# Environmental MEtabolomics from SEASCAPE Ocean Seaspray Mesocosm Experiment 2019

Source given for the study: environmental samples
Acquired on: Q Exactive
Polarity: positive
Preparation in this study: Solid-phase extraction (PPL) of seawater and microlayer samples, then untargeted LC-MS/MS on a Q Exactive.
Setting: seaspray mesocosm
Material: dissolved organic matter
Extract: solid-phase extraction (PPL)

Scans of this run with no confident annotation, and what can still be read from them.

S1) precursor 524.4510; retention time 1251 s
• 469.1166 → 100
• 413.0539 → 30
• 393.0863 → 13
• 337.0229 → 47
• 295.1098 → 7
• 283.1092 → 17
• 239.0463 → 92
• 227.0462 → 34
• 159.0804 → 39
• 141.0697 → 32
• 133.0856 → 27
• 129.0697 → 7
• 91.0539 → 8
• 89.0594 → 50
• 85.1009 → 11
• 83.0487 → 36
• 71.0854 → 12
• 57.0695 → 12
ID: Low-mass fragments fit 141.0697 C11H9+, 133.0856 C6H13O3+, 129.0697 C10H9+, 91.0539 C7H7+, 89.0594 C4H9O2+, 85.1009 C6H13+, 83.0487 C5H7O+, 71.0854 C5H11+, 57.0695 C4H9+. Often a marker: 133.0856 (polyethylene glycol unit), 89.0594 (polyethylene glycol unit); isomers are possible.

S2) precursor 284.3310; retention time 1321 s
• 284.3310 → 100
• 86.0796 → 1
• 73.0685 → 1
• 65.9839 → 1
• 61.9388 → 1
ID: Tentative composition C19H42N+.

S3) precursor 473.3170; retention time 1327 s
• 361.1924 → 100 = C21H30O3P+
• 361.1568 → 11
• 305.1291 → 50 = C17H22O3P+
• 249.0645 → 11
• 159.1013 → 4
ID: Ion C29H46O3P+, likely [M+H]+ of C29H45O3P; structure open. Likely class: Benzene and substituted derivatives. Estimated probability 0.72.
Structure candidates for C29H45O3P [M+H]+, most likely first: bis(2,4-ditert-butylphenyl) methyl phosphite, COP(Oc1ccc(C(C)(C)C)cc1C(C)(C)C)Oc1ccc(C(C)(C)C)cc1C(C)(C)C (30%) | CC(C)(C)c1ccc(OP(C)(=O)Oc2ccc(C(C)(C)C)cc2C(C)(C)C)c(C(C)(C)C)c1 (16%) | not listed (54%)

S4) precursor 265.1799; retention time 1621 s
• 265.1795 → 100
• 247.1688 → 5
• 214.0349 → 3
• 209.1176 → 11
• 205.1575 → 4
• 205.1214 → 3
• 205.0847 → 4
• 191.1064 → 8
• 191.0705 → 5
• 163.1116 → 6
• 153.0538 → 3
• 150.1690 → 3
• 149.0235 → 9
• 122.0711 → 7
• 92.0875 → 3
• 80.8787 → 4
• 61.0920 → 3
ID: Tentative composition C16H25O3+.
